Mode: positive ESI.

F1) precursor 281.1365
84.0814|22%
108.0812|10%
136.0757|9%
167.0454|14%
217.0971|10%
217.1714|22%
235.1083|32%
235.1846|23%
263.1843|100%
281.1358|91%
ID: Low-mass fragments fit 108.0812 C7H10N+, 84.0814 C5H10N+. Often a marker: 84.0814 (lysine or pipecolate immonium); isomers are possible. It comes off at 4.9 min.

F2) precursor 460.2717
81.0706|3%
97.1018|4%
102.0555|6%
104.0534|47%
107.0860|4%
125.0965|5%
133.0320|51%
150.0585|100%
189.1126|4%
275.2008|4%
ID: Best ion formula, uncertain: C23H42NO6S+. It comes off at 4.9 min.
Fragment ions: 150.0585 C5H12NO2S+ | 133.0320 C5H9O2S+ | 125.0965 C8H13O+ | 104.0534 C4H10NS+ | 102.0555 C4H8NO2+

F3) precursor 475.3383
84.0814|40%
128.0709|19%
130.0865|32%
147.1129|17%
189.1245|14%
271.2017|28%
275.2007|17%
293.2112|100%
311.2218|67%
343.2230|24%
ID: Best ion formula, uncertain: C24H47N2O7+. It comes off at 4.9 min.
Fragment ions: 343.2230 C17H31N2O5+ | 311.2218 C18H31O4+ | 271.2017 C14H27N2O3+ | 189.1245 C8H17N2O3+ | 147.1129 C6H15N2O2+ | 130.0865 C6H12NO2+ | 128.0709 C6H10NO2+ | 84.0814 C5H10N+

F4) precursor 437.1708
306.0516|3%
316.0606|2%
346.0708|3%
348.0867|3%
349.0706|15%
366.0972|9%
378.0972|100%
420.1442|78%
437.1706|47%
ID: Ranked ion formulas (unconfirmed): C24H25N2O6+, score 0.65; C16H29N4O8S+, score 0.31. Assuming C24H25N2O6+: fragment formulas: 420.1442 C24H22NO6+, 378.0972 C21H16NO6+, 366.0972 C20H16NO6+, 349.0706 C20H13O6+. Precursor loses NH3 to 420.1442, C3H9N to 378.0972. It comes off at 4.9 min.

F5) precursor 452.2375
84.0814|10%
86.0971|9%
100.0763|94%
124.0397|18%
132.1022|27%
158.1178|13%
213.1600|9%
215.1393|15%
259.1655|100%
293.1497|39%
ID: Best ion formula, uncertain: C22H34N3O7+. It comes off at 4.9 min.
Fragment ions: 293.1497 C15H21N2O4+ | 259.1655 C12H23N2O4+ | 215.1393 C10H19N2O3+ | 213.1600 C11H21N2O2+ | 158.1178 C8H16NO2+ | 132.1022 C6H14NO2+ | 124.0397 C6H6NO2+ | 100.0763 C5H10NO+ | 86.0971 C5H12N+ | 84.0814 C5H10N+

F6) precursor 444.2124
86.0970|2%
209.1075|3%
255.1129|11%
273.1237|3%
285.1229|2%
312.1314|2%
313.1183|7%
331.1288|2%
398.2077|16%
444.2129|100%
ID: Tentatively CC(C)CC(NC(Cc1cncn1C(Cc1ccccc1)C1=COCO1)C(=O)O)C(=O)O or a related isomer (C23H29N3O6, [M+H]+). It comes off at 4.9 min.
Chance of each structure for C23H29N3O6 [M+H]+: CC(C)CC(NC(Cc1cncn1C(Cc1ccccc1)C1=COCO1)C(=O)O)C(=O)O (50%) | none of these (50%)
Fragment ions: 444.2129 C23H30N3O6+ precursor | 398.2077 C22H28N3O4+ | 331.1288 C17H19N2O5+ | 313.1183 C17H17N2O4+ | 312.1314 C14H20N2O6+• | 285.1229 C16H17N2O3+ | 273.1237 C15H17N2O3+ | 255.1129 C15H15N2O2+ | 209.1075 C14H13N2+ | 86.0970 C5H12N+

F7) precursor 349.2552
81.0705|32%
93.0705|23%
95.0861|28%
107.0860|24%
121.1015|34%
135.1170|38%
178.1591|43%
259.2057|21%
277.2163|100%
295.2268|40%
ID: Low-mass fragments fit 135.1170 C10H15+, 107.0860 C8H11+, 95.0861 C7H11+, 93.0705 C7H9+, 81.0705 C6H9+. It comes off at 5.0 min.

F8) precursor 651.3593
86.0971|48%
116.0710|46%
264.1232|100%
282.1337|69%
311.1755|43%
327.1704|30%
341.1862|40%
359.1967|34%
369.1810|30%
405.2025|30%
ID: Ion C32H51N4O10+, likely [M+H]+ of C32H50N4O10; structure open. It comes off at 5.0 min.
Fragment ions: 405.2025 C21H29N2O6+ | 369.1810 C21H25N2O4+ | 359.1967 C20H27N2O4+ | 341.1862 C20H25N2O3+ | 327.1704 C19H23N2O3+ | 311.1755 C19H23N2O2+ | 282.1337 C14H20NO5+ | 264.1232 C14H18NO4+ | 116.0710 C5H10NO2+ | 86.0971 C5H12N+

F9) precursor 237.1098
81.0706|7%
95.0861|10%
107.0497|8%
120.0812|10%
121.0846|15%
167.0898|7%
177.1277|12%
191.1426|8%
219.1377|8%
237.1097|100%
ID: Low-mass fragments fit 120.0812 C8H10N+, 95.0861 C7H11+, 81.0706 C6H9+. Often a marker: 120.0812 (phenylalanine immonium); isomers are possible. It comes off at 5.1 min.

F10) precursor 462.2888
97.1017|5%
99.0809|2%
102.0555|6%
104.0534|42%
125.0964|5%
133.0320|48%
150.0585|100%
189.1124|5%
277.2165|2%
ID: Best ion formula, uncertain: C23H44NO6S+. It comes off at 5.1 min.
Fragment ions: 189.1124 C9H17O4+ | 150.0585 C5H12NO2S+ | 133.0320 C5H9O2S+ | 125.0964 C8H13O+ | 104.0534 C4H10NS+ | 102.0555 C4H8NO2+ | 97.1017 C7H13+

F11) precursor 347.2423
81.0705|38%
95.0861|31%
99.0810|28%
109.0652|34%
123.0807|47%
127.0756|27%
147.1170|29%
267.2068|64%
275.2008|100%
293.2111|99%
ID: Precursor loses 3 H2O to 293.2111. Low-mass fragments fit 147.1170 C11H15+, 127.0756 C7H11O2+, 123.0807 C8H11O+, 109.0652 C7H9O+, 99.0810 C6H11O+, 95.0861 C7H11+, 81.0705 C6H9+. It comes off at 5.1 min.

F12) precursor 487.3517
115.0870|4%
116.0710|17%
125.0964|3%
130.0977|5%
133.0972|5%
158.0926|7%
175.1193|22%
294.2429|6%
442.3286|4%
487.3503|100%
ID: Ranked ion formulas (unconfirmed): C24H47N4O6+, score 0.20. Low-mass fragments fit 158.0926 C6H12N3O2+, 133.0972 C5H13N2O2+, 130.0977 C5H12N3O+, 125.0964 C8H13O+, 116.0710 C5H10NO2+, 115.0870 C5H11N2O+. It comes off at 5.1 min.

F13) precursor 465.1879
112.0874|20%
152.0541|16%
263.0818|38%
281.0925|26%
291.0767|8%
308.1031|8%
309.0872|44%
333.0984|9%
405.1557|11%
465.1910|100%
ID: No confident match or formula. It comes off at 5.1 min.

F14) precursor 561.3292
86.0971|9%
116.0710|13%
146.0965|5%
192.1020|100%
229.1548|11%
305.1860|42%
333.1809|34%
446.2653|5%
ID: Best ion formula, uncertain: C29H45N4O7+. It comes off at 5.2 min.
Fragment ions: 446.2653 C24H36N3O5+ | 333.1809 C18H25N2O4+ | 305.1860 C17H25N2O3+ | 229.1548 C11H21N2O3+ | 192.1020 C11H14NO2+ | 146.0965 C10H12N+ | 116.0710 C5H10NO2+ | 86.0971 C5H12N+

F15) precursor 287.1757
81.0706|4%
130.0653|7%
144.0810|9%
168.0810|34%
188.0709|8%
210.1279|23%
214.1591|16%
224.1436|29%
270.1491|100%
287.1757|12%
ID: Likely CCCCCC1NC(C(=O)O)Cc2c1[nH]c1ccccc21 (C17H22N2O2, [M+H]+). It comes off at 5.2 min.
Chance of each structure for C17H22N2O2 [M+H]+: CCCCCC1NC(C(=O)O)Cc2c1[nH]c1ccccc21 (71%) | none of these (29%)
Fragment ions: 287.1757 C17H23N2O2+ precursor | 270.1491 C17H20NO2+ | 224.1436 C16H18N+ | 214.1591 C15H20N+ | 210.1279 C15H16N+ | 188.0709 C11H10NO2+ | 168.0810 C12H10N+ | 144.0810 C10H10N+ | 130.0653 C9H8N+ indolylmethyl (quinolinium) | 81.0706 C6H9+

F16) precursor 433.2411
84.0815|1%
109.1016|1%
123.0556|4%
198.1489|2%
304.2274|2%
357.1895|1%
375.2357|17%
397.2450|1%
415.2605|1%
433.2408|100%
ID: Low-mass fragments fit 123.0556 C6H7N2O+, 84.0815 C5H10N+. It comes off at 5.3 min.

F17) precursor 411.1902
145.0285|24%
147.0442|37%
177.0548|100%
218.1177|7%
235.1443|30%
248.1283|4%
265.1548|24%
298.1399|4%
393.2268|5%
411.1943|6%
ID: Likely COc1cc(C=CC(=O)NCCCCNC(=O)C=Cc2ccc(O)cc2)ccc1O (C23H26N2O5, [M+H]+). It comes off at 5.3 min.
Chance of each structure for C23H26N2O5 [M+H]+: COc1cc(C=CC(=O)NCCCCNC(=O)C=Cc2ccc(O)cc2)ccc1O (73%) | Coumaroyl feruloylputrescine, COc1cc(C=CC(=O)N(CCCCN)C(=O)C=Cc2ccc(O)cc2)ccc1O (4%) | none of these (23%)
Fragment ions: 411.1943 C23H27N2O5+ precursor | 265.1548 C14H21N2O3+ | 235.1443 C13H19N2O2+ (*NCCCCNC(=O)C=Cc1ccc(O)cc1) | 218.1177 C13H16NO2+ (*CCCCNC(=O)C=Cc1ccc(O)cc1) | 177.0548 C10H9O3+ feruloyl acylium | 147.0442 C9H7O2+ coumaroyl acylium | 145.0285 C9H5O2+

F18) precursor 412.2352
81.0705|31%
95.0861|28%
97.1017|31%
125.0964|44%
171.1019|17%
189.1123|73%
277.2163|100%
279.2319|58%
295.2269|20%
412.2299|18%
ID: Best ion formula, uncertain: C18H38NO7S+. It comes off at 5.4 min.
Fragment ions: 189.1123 C9H17O4+ | 171.1019 C9H15O3+ | 125.0964 C8H13O+ | 97.1017 C7H13+ | 95.0861 C7H11+ | 81.0705 C6H9+

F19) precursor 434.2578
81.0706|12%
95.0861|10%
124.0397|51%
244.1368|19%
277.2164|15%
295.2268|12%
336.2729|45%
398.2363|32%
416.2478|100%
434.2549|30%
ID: Ion C21H40NO6S+, likely [M+H]+ of C21H39NO6S; structure open. It comes off at 5.4 min.
Fragment ions: 434.2549 C21H40NO6S+ precursor | 416.2478 C21H38NO5S+ | 398.2363 C21H36NO4S+ | 295.2268 C18H31O3+ | 277.2164 C18H29O2+ | 244.1368 C12H22NO2S+ | 124.0397 C6H6NO2+ | 95.0861 C7H11+ | 81.0706 C6H9+

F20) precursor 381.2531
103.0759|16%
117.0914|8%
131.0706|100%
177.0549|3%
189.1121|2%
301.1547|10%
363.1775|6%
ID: Low-mass fragments fit 131.0706 C6H11O3+, 117.0914 C6H13O2+, 103.0759 C5H11O2+. It comes off at 5.4 min.

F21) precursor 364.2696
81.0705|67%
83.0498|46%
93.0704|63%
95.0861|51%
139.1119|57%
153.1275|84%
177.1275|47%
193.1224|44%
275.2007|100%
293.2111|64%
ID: Tentatively the lipid FA 18:1;O4 (C18H34O6, [M+NH4]+). It comes off at 5.4 min.
Fragment ions: 293.2111 C18H29O3+ | 275.2007 C18H27O2+ | 193.1224 C12H17O2+ | 177.1275 C12H17O+ | 153.1275 C10H17O+ | 139.1119 C9H15O+ | 95.0861 C7H11+ | 93.0704 C7H9+ | 83.0498 C5H7O+ | 81.0705 C6H9+

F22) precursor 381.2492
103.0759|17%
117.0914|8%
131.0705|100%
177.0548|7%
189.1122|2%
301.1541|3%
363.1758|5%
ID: Best ion formula, uncertain: C18H37O8+. It comes off at 5.4 min.
Chance of each structure for C18H36O8 [M+H]+: CC(O)COC(C)COC(C)COC(C)COC(C)COC(C)C(=O)O (in silico) (13%) | none of these (87%)
Fragment ions: 177.0548 C10H9O3+ | 131.0705 C6H11O3+ | 117.0914 C6H13O2+ | 103.0759 C5H11O2+

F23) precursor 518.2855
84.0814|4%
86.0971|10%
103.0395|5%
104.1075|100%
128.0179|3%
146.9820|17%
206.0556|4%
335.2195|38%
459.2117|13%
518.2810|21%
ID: Ion C23H46NNaO8P+, likely [M+Na]+ of C23H46NO8P; structure open. It comes off at 5.5 min.
Fragment ions: 518.2810 C23H46NNaO8P+ precursor | 459.2117 C20H37NaO8P+ | 335.2195 C18H32NaO4+ | 146.9820 C2H5NaO4P+ | 104.1075 C5H14NO+ | 103.0395 C4H7O3+ | 86.0971 C5H12N+

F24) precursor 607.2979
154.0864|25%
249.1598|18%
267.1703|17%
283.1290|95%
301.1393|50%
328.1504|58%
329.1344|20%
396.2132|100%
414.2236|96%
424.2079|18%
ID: Ranked ion formulas (unconfirmed): C29H43N4O10+, score 0.20. It comes off at 5.5 min.

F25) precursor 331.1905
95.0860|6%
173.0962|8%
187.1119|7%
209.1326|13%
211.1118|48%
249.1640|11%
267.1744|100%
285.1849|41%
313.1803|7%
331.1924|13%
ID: Tentatively 15-Hydroxy-7-oxodehydroabietic acid, CC(C)(O)c1ccc2c(c1)C(=O)CC1C(C)(C(=O)O)CCCC21C or a related isomer (C20H26O4, [M+H]+). Class: Prenol lipids. It comes off at 5.5 min.
Chance of each structure for C20H26O4 [M+H]+: 15-Hydroxy-7-oxodehydroabietic acid, CC(C)(O)c1ccc2c(c1)C(=O)CC1C(C)(C(=O)O)CCCC21C (24%) | C=C(CO)c1ccc2c(c1)C(O)CC1C(C)(C(=O)O)CCCC21C (12%) | none of these (64%)
Fragment ions: 331.1924 C20H27O4+ precursor | 313.1803 C20H25O3+ | 285.1849 C19H25O2+ | 267.1744 C19H23O+ | 249.1640 C19H21+ | 211.1118 C15H15O+ | 209.1326 C16H17+ | 187.1119 C13H15O+ | 173.0962 C12H13O+ | 95.0860 C7H11+

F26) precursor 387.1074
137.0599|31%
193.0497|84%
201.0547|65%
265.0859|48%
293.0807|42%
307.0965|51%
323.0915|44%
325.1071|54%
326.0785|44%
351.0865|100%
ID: Tentatively DCA-CC, COc1cc(C2Oc3c(OC)cc(C=CC(=O)O)cc3C2C(=O)O)ccc1O or a related isomer (C20H18O8, [M+H]+). It comes off at 5.5 min.
Chance of each structure for C20H18O8 [M+H]+: DCA-CC, COc1cc(C2Oc3c(OC)cc(C=CC(=O)O)cc3C2C(=O)O)ccc1O (15%) | COc1cc(C=C(C(=O)O)C(=Cc2ccc(O)c(OC)c2)C(=O)O)ccc1O (12%) | none of these (73%)
Fragment ions: 351.0865 C20H15O6+ | 326.0785 C18H14O6+• | 325.1071 C19H17O5+ | 323.0915 C19H15O5+ | 307.0965 C19H15O4+ | 293.0807 C18H13O4+ | 265.0859 C17H13O3+ | 201.0547 C12H9O3+ | 193.0497 C10H9O4+ | 137.0599 C8H9O2+

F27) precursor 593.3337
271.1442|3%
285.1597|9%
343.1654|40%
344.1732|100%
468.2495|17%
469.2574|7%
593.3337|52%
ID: Ion C33H45N4O6+, likely [M+H]+ of C33H44N4O6; structure open. It comes off at 5.5 min.
Chance of each structure for C33H44N4O6 [M+H]+: CCC1=C(C)C(Cc2[nH]c(C=C3N=C(CC4NC(=O)C(C)C4CC)C(C)=C3CCC(=O)O)c(CCC(=O)O)c2C)NC1=O (in silico) (16%) | none of these (84%)
Fragment ions: 593.3337 C33H45N4O6+ precursor | 468.2495 C26H34N3O5+ | 344.1732 C19H24N2O4+• | 343.1654 C19H23N2O4+ | 285.1597 C17H21N2O2+

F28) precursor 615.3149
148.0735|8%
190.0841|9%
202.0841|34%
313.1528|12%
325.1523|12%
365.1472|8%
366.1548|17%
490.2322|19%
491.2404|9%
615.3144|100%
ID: Tentatively Urobilinogen, CCC1=C(C)C(Cc2[nH]c(Cc3[nH]c(CC4NC(=O)C(C)=C4CC)c(C)c3CCC(=O)O)c(CCC(=O)O)c2C)NC1=O (C33H44N4O6, [M+Na]+). It comes off at 5.6 min.
Chance of each structure for C33H44N4O6 [M+Na]+: Urobilinogen, CCC1=C(C)C(Cc2[nH]c(Cc3[nH]c(CC4NC(=O)C(C)=C4CC)c(C)c3CCC(=O)O)c(CCC(=O)O)c2C)NC1=O (63%) | CCC1=C(C)C(Cc2[nH]c(Cc3[nH]c(CC4NC(=O)C(CC)=C4C)c(C)c3CCC(=O)O)c(CCC(=O)O)c2C)NC1=O (4%) | none of these (33%)
Fragment ions: 615.3144 C33H44N4NaO6+ precursor | 491.2404 C28H36NaO6+ | 490.2322 C26H33N3NaO5+ | 202.0841 C10H13NNaO2+ | 190.0841 C9H13NNaO2+ | 148.0735 C7H11NNaO+

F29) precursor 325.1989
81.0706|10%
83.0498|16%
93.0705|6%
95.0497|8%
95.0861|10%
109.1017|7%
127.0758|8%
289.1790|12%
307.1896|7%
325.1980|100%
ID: Tentatively the lipid FA 16:1;O3 (C16H30O5, [M+Na]+). This ion alone may not settle the call. It comes off at 5.6 min.
Fragment ions: 325.1980 C16H30NaO5+ precursor | 307.1896 C16H28NaO4+ | 127.0758 C7H11O2+ | 109.1017 C8H13+ | 95.0861 C7H11+ | 95.0497 C6H7O+ | 93.0705 C7H9+ | 83.0498 C5H7O+ | 81.0706 C6H9+

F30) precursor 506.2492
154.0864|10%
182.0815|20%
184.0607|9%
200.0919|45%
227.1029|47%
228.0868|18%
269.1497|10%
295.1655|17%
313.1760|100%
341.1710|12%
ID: Ion C25H36N3O8+, likely [M+H]+ of C25H35N3O8; structure open. This ion alone may not settle the call. It comes off at 5.6 min.
Fragment ions: 341.1710 C16H25N2O6+ | 313.1760 C15H25N2O5+ | 295.1655 C15H23N2O4+ | 269.1497 C13H21N2O4+ | 228.0868 C10H14NO5+ | 227.1029 C10H15N2O4+ | 200.0919 C9H14NO4+ | 184.0607 C8H10NO4+ | 182.0815 C9H12NO3+ | 154.0864 C8H12NO2+

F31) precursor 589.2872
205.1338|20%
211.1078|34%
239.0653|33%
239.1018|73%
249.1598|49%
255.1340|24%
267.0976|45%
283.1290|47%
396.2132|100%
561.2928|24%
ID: Best ion formula, uncertain: C29H41N4O9+. It comes off at 5.6 min.
Fragment ions: 561.2928 C28H41N4O8+ | 396.2132 C19H30N3O6+ | 283.1290 C13H19N2O5+ | 267.0976 C12H15N2O5+ | 255.1340 C12H19N2O4+ | 249.1598 C14H21N2O2+ | 211.1078 C10H15N2O3+ | 205.1338 C12H17N2O+

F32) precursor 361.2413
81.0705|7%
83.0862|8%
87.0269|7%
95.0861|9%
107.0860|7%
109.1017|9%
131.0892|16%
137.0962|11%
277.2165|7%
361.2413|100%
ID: Low-mass fragments fit 109.1017 C8H13+, 107.0860 C8H11+, 95.0861 C7H11+, 83.0862 C6H11+, 81.0705 C6H9+. It comes off at 5.7 min.

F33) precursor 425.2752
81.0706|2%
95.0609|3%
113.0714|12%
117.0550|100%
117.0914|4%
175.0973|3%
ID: Ion C20H41O9+, likely [M+H]+ of C20H40O9; structure open. It comes off at 5.7 min.
Fragment ions: 117.0550 C5H9O3+

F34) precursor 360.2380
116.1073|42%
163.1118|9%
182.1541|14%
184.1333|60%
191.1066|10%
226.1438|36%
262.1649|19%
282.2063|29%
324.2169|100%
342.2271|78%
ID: Ion C18H34NO6+, likely [M+H]+ of C18H33NO6; structure open. This scan alone may not settle the call. It comes off at 5.8 min.
Fragment ions: 342.2271 C18H32NO5+ | 324.2169 C18H30NO4+ | 282.2063 C16H28NO3+ | 262.1649 C12H24NO5+ | 226.1438 C12H20NO3+ | 191.1066 C12H15O2+ | 184.1333 C10H18NO2+ | 182.1541 C11H20NO+ | 163.1118 C11H15O+ | 116.1073 C6H14NO+

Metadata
Source: Mus musculus
MS platform: Q Exactive
Study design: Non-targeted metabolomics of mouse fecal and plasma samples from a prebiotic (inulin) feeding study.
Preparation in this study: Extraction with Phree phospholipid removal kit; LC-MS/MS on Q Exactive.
Sample: treatment: inulin prebiotic; extract: Phree phospholipid removal kit; material: feces
Study: Plasma and Fecal Samples
